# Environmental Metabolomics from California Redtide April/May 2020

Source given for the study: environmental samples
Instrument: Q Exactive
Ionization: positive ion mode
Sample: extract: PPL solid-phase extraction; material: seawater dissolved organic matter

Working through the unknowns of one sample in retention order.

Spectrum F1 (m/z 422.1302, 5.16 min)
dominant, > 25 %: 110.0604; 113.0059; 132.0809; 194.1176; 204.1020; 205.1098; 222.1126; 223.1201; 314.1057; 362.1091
Fragments with one fitting formula: 132.0809 C9H10N+, 110.0604 C6H8NO+.

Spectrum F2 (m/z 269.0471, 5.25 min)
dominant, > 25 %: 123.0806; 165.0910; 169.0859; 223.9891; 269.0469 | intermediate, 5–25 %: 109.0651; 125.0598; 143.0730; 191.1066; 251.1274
Losses from the precursor: C2H7N to 223.9891. Fragments with one fitting formula: 125.0598 C7H9O2+, 109.0651 C7H9O+.

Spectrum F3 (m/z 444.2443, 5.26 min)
dominant, > 25 %: 101.0601 [C5H9O2+]; 117.0548 [C5H9O3+] | intermediate, 5–25 %: 89.0602 [C4H9O2+]; 161.0809 [C7H13O4+]; 444.2460 [precursor]
[M+NH4]+ of C18H34O11; best candidate, uncertain: COC(=O)COCCOCCOCCOCCOCCOCCOCC(=O)OC. Estimated probability 0.63.
Structure candidates for C18H34O11 [M+NH4]+, most likely first: COC(=O)COCCOCCOCCOCCOCCOCCOCC(=O)OC: 63% | O=C(O)CCOCCOCCOCCOCCOCCOCCOCCC(=O)O: 9% | not listed: 28%

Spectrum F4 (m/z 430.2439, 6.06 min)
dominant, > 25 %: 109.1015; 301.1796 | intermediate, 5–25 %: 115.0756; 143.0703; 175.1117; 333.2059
Fragments with one fitting formula: 143.0703 C7H11O3+, 115.0756 C6H11O2+, 109.1015 C8H13+.

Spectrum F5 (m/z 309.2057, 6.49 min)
dominant, > 25 %: 95.0859 [C7H11+]; 109.1015 [C8H13+]; 111.0807 [C7H11O+]; 123.0806; 137.0960; 155.1065 [C9H15O2+]; 165.0909 [C10H13O2+]; 237.1480; 291.1952; 309.2055 [precursor]
The ion is C18H29O4+. Estimated probability 1.00.

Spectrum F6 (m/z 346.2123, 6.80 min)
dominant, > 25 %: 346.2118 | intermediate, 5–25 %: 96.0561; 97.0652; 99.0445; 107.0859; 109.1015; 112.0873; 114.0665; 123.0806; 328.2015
Fragments with one fitting formula: 114.0665 C4H8N3O+, 112.0873 C5H10N3+, 109.1015 C8H13+, 107.0859 C8H11+, 99.0445 C5H7O2+, 97.0652 C6H9O+, 96.0561 C4H6N3+.

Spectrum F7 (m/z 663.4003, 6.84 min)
dominant, > 25 %: 174.1280 [C12H16N+]; 178.1227 [C11H16NO+]; 190.1227 [C12H16NO+]; 192.1383 [C12H18NO+]; 196.1333 [C11H18NO2+]; 208.1335 [C12H18NO2+]; 615.3795 [C38H51N2O5+ (loss of CH4O2)]; 627.3804 [C39H51N2O5+ (loss of 2 H2O)]; 645.3906 [C39H53N2O6+ (loss of H2O)]; 663.4087 [precursor]
Ion formula probably C39H55N2O7+. Estimated probability 0.59.

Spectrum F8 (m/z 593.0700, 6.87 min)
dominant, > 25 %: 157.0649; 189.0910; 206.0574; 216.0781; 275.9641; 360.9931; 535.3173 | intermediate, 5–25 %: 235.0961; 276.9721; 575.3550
Fragments with one fitting formula: 157.0649 C11H9O+.
